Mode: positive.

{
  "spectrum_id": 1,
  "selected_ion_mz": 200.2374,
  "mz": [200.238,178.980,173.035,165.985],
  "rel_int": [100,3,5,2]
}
Ion formula C13H30N+; adduct and structure open. tR 292 s.

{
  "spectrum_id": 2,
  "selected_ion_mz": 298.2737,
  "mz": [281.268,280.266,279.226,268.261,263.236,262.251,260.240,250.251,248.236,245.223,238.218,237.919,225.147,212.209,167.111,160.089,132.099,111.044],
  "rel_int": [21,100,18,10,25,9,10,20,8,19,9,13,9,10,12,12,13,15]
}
Ion formula C18H36NO2+; adduct and structure open. tR 294 s.

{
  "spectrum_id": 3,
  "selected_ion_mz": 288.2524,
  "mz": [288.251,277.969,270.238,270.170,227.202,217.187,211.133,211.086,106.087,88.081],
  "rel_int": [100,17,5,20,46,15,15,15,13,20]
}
Tentatively Lauryl diethanolamide, CCCCCCCCCCCC(=O)N(CCO)CCO or a related isomer (C16H33NO3, [M+H]+). tR 318 s.

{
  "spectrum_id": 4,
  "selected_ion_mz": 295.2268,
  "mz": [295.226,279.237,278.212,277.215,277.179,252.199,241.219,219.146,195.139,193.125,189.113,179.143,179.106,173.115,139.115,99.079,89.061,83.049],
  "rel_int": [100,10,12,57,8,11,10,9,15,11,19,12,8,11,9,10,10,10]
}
Ion formula C18H31O3+; adduct and structure open. tR 320 s.

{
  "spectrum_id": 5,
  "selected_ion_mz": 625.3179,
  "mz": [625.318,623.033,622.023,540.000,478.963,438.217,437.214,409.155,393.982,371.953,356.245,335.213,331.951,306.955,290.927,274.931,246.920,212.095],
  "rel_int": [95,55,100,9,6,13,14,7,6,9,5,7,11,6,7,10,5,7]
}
Tentative composition C30H50NaO12+. A better scan would help confirm this. Some main peaks are unassigned, so the spectrum may be mixed. tR 318 s.

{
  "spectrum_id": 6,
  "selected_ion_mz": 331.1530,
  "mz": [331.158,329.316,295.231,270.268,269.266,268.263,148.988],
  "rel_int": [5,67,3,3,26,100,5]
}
Tentative composition C14H28NaO5S+. Another ion of the same compound would help confirm this. Some main peaks are unassigned, so the spectrum may be mixed. tR 321 s.

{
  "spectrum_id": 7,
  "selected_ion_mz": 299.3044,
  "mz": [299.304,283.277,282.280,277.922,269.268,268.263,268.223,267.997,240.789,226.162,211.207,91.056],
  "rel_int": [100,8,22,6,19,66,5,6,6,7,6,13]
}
Ion C18H39N2O+, likely [M+H]+ of C18H38N2O; structure open. A better scan would help confirm this. tR 316 s.
Annotated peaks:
211.207 C14H27O+ (loss of C4H12N2)
268.263 C17H34NO+ (loss of CH5N)
282.280 C18H36NO+ (loss of NH3)
299.304 C18H39N2O+ (precursor)
Possible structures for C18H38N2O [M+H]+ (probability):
N-[3-(methylamino)propyl]tetradecanamide, CCCCCCCCCCCCCC(=O)NCCCNC: 0.35
something else: 0.65

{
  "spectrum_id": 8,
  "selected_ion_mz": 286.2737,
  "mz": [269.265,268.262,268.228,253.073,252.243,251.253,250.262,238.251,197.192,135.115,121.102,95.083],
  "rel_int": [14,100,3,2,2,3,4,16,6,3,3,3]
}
Ion formula C17H36NO2+; adduct and structure open. A better scan would help confirm this. tR 314 s.
Annotated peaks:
268.262 C17H34NO+ (loss of H2O)
Possible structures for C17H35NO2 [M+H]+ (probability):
3-hydroxy-N-methylhexadecanamide, CCCCCCCCCCCCCC(O)CC(=O)NC: 0.10
something else: 0.90

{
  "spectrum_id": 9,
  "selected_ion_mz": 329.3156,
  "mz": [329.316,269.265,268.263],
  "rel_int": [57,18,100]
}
[M+H]+ of C19H40N2O2; probably N,N-dimethyl-3-(tetradecanoylamino)propan-1-amine oxide, CCCCCCCCCCCCCC(=O)NCCC[N+](C)(C)[O-] or a near isomer. tR 318 s.
Annotated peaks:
268.263 C17H34NO+ (loss of C2H7NO)
329.316 C19H41N2O2+ (precursor)
Possible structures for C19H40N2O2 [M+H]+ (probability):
N,N-dimethyl-3-(tetradecanoylamino)propan-1-amine oxide, CCCCCCCCCCCCCC(=O)NCCC[N+](C)(C)[O-]: 0.74
something else: 0.26

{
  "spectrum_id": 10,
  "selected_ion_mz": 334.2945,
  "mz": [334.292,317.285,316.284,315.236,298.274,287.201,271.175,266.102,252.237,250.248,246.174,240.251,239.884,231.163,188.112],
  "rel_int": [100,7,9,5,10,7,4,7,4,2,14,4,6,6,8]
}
Tentative composition C18H40NO4+. A better scan would help confirm this. tR 301 s.

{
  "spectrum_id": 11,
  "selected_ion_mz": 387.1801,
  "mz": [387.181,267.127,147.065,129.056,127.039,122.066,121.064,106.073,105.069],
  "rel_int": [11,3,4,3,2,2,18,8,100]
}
[M+H]+ of C22H26O6; best candidate, uncertain: Cc1ccc(C2OC3COC(c4ccc(C)cc4)OC3C(C(O)CO)O2)cc1. tR 290 s.
Annotated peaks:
105.069 C8H9+
121.064 C8H9O+
147.065 C6H11O4+
387.181 C22H27O6+ (precursor)
Possible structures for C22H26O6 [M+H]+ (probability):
Cc1ccc(C2OC3COC(c4ccc(C)cc4)OC3C(C(O)CO)O2)cc1: 0.50
Cc1ccc(C2OCC(C3OC(c4ccc(C)cc4)OC3C(O)CO)O2)cc1: 0.05
Cc1ccc(C2OCC(C(O)C(O)C3COC(c4ccc(C)cc4)O3)O2)cc1: 0.04
something else: 0.41

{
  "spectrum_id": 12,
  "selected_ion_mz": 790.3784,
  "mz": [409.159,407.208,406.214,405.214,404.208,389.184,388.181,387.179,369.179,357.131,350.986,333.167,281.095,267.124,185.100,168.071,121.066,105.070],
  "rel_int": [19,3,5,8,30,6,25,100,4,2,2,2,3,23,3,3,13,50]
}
Tentative composition C44H56NO12+. Another ion of the same compound would help confirm this. tR 290 s.
Annotated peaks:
105.070 C8H9+
267.124 C14H19O5+
387.179 C22H27O6+
404.208 C22H30NO6+
409.159 C31H21O+

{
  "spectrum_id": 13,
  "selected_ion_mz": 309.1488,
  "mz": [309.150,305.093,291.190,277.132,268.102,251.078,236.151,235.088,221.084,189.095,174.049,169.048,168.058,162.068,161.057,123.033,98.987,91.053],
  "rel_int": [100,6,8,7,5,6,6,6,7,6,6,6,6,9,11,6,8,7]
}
Tentative composition C20H21O3+. A better scan would help confirm this. tR 292 s.

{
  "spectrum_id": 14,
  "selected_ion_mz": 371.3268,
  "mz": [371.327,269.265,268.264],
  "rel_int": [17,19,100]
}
Tentative composition C21H43N2O3+. tR 318 s.
Annotated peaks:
268.264 C17H34NO+
371.327 C21H43N2O3+ (precursor)

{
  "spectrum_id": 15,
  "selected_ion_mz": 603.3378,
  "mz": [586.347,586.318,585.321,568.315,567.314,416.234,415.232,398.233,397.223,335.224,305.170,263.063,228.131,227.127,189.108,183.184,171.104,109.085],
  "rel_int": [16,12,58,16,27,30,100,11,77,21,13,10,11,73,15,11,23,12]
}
Tentative composition C30H51O12+. A better scan would help confirm this. tR 319 s.
Annotated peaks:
227.127 C12H19O4+
263.063 C6H15O11+
397.223 C21H33O7+
415.232 C21H35O8+
567.314 C30H47O10+ (loss of 2 H2O)

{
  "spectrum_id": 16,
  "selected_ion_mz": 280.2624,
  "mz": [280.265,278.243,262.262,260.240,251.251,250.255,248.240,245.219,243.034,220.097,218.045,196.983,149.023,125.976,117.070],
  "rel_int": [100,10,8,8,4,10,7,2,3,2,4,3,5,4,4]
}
Tentative composition C18H34NO+. A better scan would help confirm this. tR 294 s.

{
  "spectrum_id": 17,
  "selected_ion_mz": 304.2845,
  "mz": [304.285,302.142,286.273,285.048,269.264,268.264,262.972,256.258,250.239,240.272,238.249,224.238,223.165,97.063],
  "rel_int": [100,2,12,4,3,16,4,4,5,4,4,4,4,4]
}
Tentative composition C17H38NO3+. tR 303 s.

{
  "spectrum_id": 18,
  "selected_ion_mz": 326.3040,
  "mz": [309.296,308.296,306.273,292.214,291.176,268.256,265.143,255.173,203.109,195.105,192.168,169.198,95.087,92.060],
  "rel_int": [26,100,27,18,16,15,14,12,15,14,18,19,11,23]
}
Ion formula C20H40NO2+; adduct and structure open. tR 323 s.

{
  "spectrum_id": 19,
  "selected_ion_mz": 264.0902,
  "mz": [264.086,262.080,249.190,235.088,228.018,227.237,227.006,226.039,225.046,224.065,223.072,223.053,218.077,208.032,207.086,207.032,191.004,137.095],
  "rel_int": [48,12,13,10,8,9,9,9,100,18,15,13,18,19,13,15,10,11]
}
Reads as siloxane background ion. A better scan would help confirm this. tR 297 s.

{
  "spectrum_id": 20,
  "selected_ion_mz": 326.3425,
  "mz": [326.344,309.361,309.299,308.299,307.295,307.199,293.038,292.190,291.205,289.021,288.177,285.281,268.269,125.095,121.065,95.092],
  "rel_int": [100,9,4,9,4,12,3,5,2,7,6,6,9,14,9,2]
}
Tentative composition C21H44NO+. A better scan would help confirm this. tR 323 s.

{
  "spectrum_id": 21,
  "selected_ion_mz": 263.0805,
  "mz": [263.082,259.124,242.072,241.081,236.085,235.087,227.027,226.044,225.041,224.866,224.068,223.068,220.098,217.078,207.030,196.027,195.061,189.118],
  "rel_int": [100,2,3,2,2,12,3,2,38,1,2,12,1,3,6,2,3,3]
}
Reads as siloxane background ion. tR 296 s.

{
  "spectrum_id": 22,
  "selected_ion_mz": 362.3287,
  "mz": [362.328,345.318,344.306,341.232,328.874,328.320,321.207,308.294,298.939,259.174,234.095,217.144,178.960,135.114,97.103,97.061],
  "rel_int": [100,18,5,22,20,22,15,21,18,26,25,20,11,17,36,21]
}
Tentative composition C20H44NO4+. A better scan would help confirm this. Some main peaks are unassigned, so the spectrum may be mixed. tR 323 s.

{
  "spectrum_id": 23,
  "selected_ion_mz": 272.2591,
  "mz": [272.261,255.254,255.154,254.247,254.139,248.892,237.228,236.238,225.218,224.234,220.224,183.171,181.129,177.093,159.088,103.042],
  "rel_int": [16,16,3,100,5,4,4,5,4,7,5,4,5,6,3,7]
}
Ion C16H34NO2+, likely [M+H]+ of C16H33NO2; structure open. A better scan would help confirm this. tR 298 s.
Annotated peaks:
236.238 C16H30N+ (loss of 2 H2O)
254.247 C16H32NO+ (loss of H2O)
272.261 C16H34NO2+ (precursor)

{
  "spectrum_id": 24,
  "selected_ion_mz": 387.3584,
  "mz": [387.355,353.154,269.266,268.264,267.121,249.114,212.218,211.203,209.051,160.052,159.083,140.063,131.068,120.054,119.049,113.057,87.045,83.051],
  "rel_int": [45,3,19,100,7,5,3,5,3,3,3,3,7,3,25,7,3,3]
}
Tentatively CCCCCCCCCCCCCC(=O)NCCC[N+](C)(C)CC(O)CO or a related isomer (C22H47N2O3, [M]+). A better scan would help confirm this. tR 306 s.
Annotated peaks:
119.049 C8H7O+
268.264 C17H34NO+
387.355 C22H47N2O3+ (precursor)
Possible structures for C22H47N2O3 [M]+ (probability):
CCCCCCCCCCCCCC(=O)NCCC[N+](C)(C)CC(O)CO: 0.66
something else: 0.34

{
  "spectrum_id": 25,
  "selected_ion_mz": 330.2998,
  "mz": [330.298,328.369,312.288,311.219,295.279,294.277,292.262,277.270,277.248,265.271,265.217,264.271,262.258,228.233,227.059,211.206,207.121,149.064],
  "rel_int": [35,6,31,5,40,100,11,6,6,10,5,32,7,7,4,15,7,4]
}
Ion formula C19H40NO3+; adduct and structure open. A better scan would help confirm this. tR 310 s.
Annotated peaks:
211.206 C14H27O+
228.233 C14H30NO+
294.277 C19H36NO+ (loss of 2 H2O)
312.288 C19H38NO2+ (loss of H2O)
330.298 C19H40NO3+ (precursor)

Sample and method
Organism or sample type: Homo sapiens
Mass spectrometer: maXis
Preparation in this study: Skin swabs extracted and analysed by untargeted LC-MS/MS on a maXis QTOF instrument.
Material: skin swab
Clinical group: psoriasis
Dataset: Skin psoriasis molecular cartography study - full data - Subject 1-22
